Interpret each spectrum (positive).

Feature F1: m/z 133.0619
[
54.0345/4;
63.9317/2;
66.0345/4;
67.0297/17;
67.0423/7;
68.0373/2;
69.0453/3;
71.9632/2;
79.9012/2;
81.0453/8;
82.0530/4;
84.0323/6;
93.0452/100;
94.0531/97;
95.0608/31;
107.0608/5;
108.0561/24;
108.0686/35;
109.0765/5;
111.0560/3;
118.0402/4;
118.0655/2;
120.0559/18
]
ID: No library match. Formula: undetermined. Small ions: 120.0559 C6H6N3+, 95.0608 C5H7N2+, 81.0453 C4H5N2+, 67.0297 C3H3N2+. RT = 1310 s

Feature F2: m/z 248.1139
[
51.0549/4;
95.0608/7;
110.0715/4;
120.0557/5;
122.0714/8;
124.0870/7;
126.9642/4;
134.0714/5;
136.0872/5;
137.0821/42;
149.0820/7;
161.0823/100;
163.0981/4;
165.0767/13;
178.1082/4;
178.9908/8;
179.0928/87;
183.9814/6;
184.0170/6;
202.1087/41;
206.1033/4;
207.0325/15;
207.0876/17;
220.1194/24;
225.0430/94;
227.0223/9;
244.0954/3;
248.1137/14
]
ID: Tentative composition C11H14N5O2+. RT = 1310 s

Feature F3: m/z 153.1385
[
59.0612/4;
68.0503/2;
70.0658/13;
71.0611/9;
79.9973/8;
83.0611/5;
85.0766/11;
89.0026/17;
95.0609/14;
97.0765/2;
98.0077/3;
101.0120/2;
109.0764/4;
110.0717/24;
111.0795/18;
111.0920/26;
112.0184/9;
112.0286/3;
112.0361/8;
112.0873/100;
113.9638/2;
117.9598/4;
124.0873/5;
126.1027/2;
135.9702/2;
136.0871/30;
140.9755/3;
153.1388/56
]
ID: Ion formula C9H17N2+; adduct and structure open. This ion alone may not settle the call. Some main peaks are unassigned, so the spectrum may be mixed. RT = 1311 s

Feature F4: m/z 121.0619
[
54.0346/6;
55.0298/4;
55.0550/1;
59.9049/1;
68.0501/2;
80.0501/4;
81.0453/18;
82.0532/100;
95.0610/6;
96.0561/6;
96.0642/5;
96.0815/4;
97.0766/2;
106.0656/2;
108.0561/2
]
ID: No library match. Formula: undetermined. Small ions: 54.0346 C3H4N+. RT = 1311 s

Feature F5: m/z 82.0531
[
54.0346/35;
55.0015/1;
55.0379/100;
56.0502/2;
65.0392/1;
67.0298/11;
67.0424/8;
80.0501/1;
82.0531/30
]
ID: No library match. Formula: undetermined. Small ions: 67.0298 C3H3N2+, 54.0346 C3H4N+. RT = 1311 s

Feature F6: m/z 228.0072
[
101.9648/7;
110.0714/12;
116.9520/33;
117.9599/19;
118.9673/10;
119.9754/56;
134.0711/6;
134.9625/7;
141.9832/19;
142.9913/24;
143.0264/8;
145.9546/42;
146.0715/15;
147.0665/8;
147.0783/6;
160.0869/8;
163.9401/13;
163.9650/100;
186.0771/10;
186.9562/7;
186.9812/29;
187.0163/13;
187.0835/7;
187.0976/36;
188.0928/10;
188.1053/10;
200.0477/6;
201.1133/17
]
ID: Reads as metal adduct ion. RT = 1311 s

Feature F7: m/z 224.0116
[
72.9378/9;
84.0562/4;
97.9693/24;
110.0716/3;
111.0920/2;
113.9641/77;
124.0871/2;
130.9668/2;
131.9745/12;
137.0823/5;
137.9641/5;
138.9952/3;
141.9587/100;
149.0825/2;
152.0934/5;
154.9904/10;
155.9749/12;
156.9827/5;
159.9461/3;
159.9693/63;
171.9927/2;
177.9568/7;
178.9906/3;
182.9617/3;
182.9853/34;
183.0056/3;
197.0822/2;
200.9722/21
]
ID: Reads as inorganic or metal-containing ion. RT = 1312 s

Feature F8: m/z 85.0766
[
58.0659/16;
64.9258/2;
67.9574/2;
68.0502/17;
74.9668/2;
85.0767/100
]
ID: Ion C4H9N2+, likely [M+H]+ of C4H8N2; structure open. RT = 1313 s

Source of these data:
Acquired on: Q Exactive
Run details: method: C18 reversed phase UPLC, positive mode, Q Exactive; run type: blank
Data set: Massive Cotton pos gutcontent faeces
MassIVE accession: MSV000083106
